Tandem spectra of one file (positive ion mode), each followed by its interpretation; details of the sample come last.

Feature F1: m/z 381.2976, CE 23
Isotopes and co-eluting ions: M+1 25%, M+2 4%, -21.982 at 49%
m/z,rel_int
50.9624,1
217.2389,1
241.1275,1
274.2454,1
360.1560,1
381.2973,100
Ion formula probably C21H42NaO4+. This ion alone may not settle the call. Retention time: 5.6 min.

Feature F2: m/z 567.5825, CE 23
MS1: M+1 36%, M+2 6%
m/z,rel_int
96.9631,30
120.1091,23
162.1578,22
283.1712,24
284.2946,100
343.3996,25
Ion formula probably C36H75N2O2+. A better scan would help confirm this. Retention time: 5.6 min.

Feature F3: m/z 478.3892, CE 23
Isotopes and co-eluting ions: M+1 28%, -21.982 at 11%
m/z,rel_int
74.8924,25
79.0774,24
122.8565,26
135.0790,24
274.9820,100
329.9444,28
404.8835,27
Ion formula probably C29H52NO4+. A better scan would help confirm this. Much of the strong signal is not assigned to this ion. Retention time: 5.6 min.

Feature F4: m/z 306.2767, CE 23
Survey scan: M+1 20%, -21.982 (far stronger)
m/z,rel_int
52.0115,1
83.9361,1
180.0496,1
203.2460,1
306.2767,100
Ion formula C18H37NNaO+; adduct and structure open. This ion alone may not settle the call. Retention time: 5.6 min.

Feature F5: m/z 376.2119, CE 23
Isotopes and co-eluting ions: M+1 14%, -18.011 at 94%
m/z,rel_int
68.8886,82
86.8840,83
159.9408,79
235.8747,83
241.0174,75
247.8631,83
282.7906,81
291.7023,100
Ion formula probably C21H30NO5+. This ion alone may not settle the call. Much of the strong signal is not assigned to this ion. Retention time: 5.6 min.

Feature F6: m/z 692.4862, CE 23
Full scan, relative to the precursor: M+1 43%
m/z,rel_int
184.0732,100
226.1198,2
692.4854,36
Ion formula probably C36H71NO9P+. Class: Glycerophospholipids. Retention time: 5.6 min.
Annotated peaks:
  692.4854 C36H71NO9P+ precursor
  184.0732 C5H15NO4P+

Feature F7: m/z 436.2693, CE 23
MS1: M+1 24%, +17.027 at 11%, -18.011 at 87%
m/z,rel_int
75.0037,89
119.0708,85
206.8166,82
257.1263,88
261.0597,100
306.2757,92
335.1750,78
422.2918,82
Ion formula probably C24H38NO6+. A better scan would help confirm this. Retention time: 5.6 min.

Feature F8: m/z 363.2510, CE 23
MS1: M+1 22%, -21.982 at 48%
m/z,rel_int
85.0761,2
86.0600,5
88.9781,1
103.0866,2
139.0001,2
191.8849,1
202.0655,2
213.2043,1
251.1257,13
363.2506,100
Ion formula probably C20H36NaO4+. A better scan would help confirm this. Retention time: 5.6 min.
Annotated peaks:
  363.2506 C20H36NaO4+ precursor
  251.1257 C12H20NaO4+ (loss of C8H16)
  139.0001 C4H4NaO4+
Ranked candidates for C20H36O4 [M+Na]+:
  Bis(2-ethylhexyl), CCCCC(CC)COC(=O)C=CC(=O)OCC(CC)CCCC (0.30)
  not listed (0.70)

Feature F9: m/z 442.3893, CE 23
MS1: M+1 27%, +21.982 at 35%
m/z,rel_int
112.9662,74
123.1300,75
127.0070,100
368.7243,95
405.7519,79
Ion formula probably C26H52NO4+. Retention time: 5.6 min.

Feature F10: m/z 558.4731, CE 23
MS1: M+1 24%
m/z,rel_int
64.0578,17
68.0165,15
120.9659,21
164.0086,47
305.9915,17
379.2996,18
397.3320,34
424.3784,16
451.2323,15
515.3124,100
Ion formula probably C32H64NO6+. Much of the strong signal is not assigned to this ion. Retention time: 5.6 min.

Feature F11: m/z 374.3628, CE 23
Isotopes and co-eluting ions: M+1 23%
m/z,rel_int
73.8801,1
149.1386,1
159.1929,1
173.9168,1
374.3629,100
Ion formula probably C22H48NO3+. A better scan would help confirm this. Retention time: 5.6 min.

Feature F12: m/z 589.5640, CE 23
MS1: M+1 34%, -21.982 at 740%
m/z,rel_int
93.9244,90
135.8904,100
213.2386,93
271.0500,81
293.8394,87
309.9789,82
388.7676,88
Likely inorganic or metal-containing ion. Retention time: 5.6 min.

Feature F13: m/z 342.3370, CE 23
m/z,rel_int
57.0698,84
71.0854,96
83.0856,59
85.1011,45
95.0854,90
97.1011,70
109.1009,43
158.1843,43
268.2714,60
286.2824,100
Ion formula probably C21H44NO2+. The spectrum may be mixed. Retention time: 5.6 min.
Annotated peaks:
  109.1009 C8H13+
  97.1011 C7H13+
  95.0854 C7H11+
  85.1011 C6H13+
  83.0856 C6H11+
  71.0854 C5H11+
  57.0698 C4H9+

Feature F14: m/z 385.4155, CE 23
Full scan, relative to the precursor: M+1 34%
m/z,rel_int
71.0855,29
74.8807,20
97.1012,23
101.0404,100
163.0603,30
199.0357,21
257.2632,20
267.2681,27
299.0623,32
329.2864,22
Ion formula probably C24H53N2O+. A better scan would help confirm this. Retention time: 5.6 min.

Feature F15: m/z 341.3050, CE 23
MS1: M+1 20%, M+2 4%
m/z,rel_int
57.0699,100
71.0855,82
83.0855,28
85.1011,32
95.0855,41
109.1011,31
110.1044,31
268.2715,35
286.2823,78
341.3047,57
Probably MG 18:0, C21H42O4, as [M+H-H2O]+. Retention time: 5.6 min.
Annotated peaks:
  341.3047 C21H41O3+ precursor
  109.1011 C8H13+
  95.0855 C7H11+
  85.1011 C6H13+
  83.0855 C6H11+
  71.0855 C5H11+
  57.0699 C4H9+

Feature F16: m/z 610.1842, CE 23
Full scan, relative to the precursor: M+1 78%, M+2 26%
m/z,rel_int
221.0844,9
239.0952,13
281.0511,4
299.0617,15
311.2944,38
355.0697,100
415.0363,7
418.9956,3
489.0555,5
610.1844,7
Likely siloxane background ion. Retention time: 5.6 min.

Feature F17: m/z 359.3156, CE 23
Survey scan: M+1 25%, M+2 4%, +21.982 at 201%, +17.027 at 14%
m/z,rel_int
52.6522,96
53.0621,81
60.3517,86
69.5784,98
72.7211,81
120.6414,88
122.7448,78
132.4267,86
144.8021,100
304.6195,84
Ion formula C21H43O4+; adduct and structure open. This ion alone may not settle the call. Much of the strong signal is not assigned to this ion. Retention time: 5.6 min.

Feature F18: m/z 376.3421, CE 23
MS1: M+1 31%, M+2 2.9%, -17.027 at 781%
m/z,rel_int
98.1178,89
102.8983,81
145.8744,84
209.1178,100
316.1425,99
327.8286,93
Ion formula probably C21H46NO4+. A better scan would help confirm this. Retention time: 5.6 min.

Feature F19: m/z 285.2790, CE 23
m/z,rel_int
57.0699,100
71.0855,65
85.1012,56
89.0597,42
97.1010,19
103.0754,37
[M+H]+ of C18H36O2; a weak lead is stearic acid, CCCCCCCCCCCCCCCCCC(=O)O or something close to it. Class: Fatty Acyls. The spectrum may be mixed. Retention time: 5.6 min.
Annotated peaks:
  103.0754 C5H11O2+ (loss of C13H26)
  97.1010 C7H13+ (loss of C11H24O2)
  85.1012 C6H13+
  71.0855 C5H11+
  57.0699 C4H9+
Ranked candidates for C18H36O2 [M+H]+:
  stearic acid, CCCCCCCCCCCCCCCCCC(=O)O (0.50)
  ethyl hexadecanoate, CCCCCCCCCCCCCCCC(=O)OCC (0.06)
  not listed (0.44)

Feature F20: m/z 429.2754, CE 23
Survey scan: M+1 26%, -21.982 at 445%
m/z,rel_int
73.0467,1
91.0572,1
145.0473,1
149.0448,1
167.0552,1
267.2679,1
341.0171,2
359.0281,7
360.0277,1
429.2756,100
Likely siloxane background ion. Retention time: 5.6 min.

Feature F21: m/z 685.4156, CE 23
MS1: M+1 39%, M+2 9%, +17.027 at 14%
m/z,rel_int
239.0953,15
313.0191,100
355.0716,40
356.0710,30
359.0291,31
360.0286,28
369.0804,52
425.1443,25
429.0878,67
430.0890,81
Likely siloxane background ion. A better scan would help confirm this. Retention time: 5.6 min.

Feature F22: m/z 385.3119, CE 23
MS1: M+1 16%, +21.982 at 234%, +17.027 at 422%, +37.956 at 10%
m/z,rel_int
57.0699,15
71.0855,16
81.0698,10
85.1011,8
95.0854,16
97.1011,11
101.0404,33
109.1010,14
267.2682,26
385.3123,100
Ion formula probably C23H43O4+. The selected precursor is its M+2 isotope peak. Retention time: 5.7 min.

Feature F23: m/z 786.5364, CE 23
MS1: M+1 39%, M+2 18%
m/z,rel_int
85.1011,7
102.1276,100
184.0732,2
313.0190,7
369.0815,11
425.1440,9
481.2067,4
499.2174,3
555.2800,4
Not annotated. Retention time: 5.7 min.

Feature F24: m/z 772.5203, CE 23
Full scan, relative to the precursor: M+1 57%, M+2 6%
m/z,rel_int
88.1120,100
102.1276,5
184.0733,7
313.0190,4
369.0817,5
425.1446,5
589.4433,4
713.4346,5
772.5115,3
No confident match or formula. Retention time: 5.7 min.

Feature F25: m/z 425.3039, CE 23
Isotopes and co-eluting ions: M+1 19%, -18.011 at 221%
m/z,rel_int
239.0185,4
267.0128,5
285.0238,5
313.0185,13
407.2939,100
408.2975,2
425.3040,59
Ion formula probably C28H41O3+. A better scan would help confirm this. Retention time: 5.7 min.
Annotated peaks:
  425.3040 C28H41O3+ precursor
  407.2939 C28H39O2+ (loss of H2O)
Ranked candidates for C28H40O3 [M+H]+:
  9alpha,11alpha-dihydroxyergosta-4,6,8(14),22-tetraen-3-one, CC(C)C(C)C=CC(C)C1CCC2=C3C=CC4=CC(=O)CCC4(C)C3(O)C(O)CC21C (0.12)
  9alpha,15alpha-dihydroxyergosta-4,6,8(14),22-tetraene-3-one, CC(C)C(C)C=CC(C)C1CC(O)C2=C3C=CC4=CC(=O)CCC4(C)C3(O)CCC21C (0.05)
  not listed (0.83)

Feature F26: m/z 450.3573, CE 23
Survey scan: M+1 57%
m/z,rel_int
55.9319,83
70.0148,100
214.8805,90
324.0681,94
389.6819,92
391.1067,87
Ion formula probably C27H48NO4+. A better scan would help confirm this. Much of the strong signal is not assigned to this ion. Retention time: 5.7 min.

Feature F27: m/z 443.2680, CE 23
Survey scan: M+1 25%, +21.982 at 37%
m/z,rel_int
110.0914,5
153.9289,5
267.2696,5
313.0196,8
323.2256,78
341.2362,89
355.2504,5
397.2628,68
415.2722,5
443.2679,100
Losses from the precursor: CH2O2 to 397.2628. Formula candidates: C20H45O6P2+ 0.33. Retention time: 5.7 min.

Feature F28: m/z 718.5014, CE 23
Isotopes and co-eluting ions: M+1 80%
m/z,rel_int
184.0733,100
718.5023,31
Likely formula C38H74NO10P ([M+H-H2O]+, ion C38H73NO9P+). Retention time: 5.7 min.
Annotated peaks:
  718.5023 C38H73NO9P+ precursor
  184.0733 C5H15NO4P+

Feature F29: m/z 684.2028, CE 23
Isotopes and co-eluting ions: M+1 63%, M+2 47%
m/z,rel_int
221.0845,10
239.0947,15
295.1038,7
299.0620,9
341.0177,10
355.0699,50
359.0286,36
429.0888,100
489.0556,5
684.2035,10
Likely siloxane background ion. Retention time: 5.7 min.

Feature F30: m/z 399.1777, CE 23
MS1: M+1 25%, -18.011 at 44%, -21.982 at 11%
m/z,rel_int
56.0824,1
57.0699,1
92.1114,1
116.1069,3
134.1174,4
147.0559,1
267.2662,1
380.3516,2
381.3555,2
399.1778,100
No confident match or formula. Retention time: 5.7 min.

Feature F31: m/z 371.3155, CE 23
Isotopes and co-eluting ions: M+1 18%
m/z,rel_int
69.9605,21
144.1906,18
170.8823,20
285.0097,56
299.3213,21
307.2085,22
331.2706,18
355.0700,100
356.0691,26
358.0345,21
Likely siloxane background ion. A better scan would help confirm this. Retention time: 5.7 min.

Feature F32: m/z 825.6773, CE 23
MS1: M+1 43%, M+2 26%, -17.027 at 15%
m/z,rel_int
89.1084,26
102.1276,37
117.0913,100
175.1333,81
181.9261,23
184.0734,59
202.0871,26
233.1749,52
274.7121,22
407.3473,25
Unassigned. Retention time: 5.7 min.

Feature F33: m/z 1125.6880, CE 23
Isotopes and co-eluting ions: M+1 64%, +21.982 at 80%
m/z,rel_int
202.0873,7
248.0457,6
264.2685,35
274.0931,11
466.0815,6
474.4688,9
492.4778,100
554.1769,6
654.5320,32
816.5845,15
[M+H]+ of C55H100N2O21; a weak lead is GM3 d20:1/12:0, CCCCCCCCCCCCCCCC=CC(O)C(COC1OC(CO)C(OC2OC(CO)C(O)C(OC3(C(=O)O)CC(O)C(NC(C)=O)C(C(O)C(O)CO)O3)C2O)C(O)C1O)NC(=O)CCCCCCCCCCC or something close to it. Class: Sphingolipids. Retention time: 5.7 min.
Annotated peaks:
  816.5845 C44H82NO12+
  654.5320 C41H70N2O4+•
  492.4778 C32H62NO2+
  466.0815 C16H20NO15+
  264.2685 C18H34N+
Ranked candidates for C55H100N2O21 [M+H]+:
  GM3 d18:1/14:0, CCCCCCCCCCCCCC=CC(O)C(COC1OC(CO)C(OC2OC(CO)C(O)C(OC3(C(=O)O)CC(O)C(NC(C)=O)C(C(O)C(O)CO)O3)C2O)C(O)C1O)NC(=O)CCCCCCCCCCCCC (0.24)
  GM3 d20:1/12:0, CCCCCCCCCCCCCCCC=CC(O)C(COC1OC(CO)C(OC2OC(CO)C(O)C(OC3(C(=O)O)CC(O)C(NC(C)=O)C(C(O)C(O)CO)O3)C2O)C(O)C1O)NC(=O)CCCCCCCCCCC (0.05)
  not listed (0.71)

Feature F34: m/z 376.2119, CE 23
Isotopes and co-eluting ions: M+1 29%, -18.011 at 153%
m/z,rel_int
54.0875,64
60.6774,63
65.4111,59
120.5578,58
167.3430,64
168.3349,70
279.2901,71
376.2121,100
Ion formula probably C21H30NO5+. This ion alone may not settle the call. Much of the strong signal is not assigned to this ion. Retention time: 5.8 min.

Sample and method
Species: Homo sapiens
Mass spectrometer: Thermo Orbitrap Exploris 240
Treatment: HCMV infection (TB40/E-GFP)
Time: 72 hours post infection
Material: cultured fibroblast cells
Strain: HFF-hTERT fibroblasts
Run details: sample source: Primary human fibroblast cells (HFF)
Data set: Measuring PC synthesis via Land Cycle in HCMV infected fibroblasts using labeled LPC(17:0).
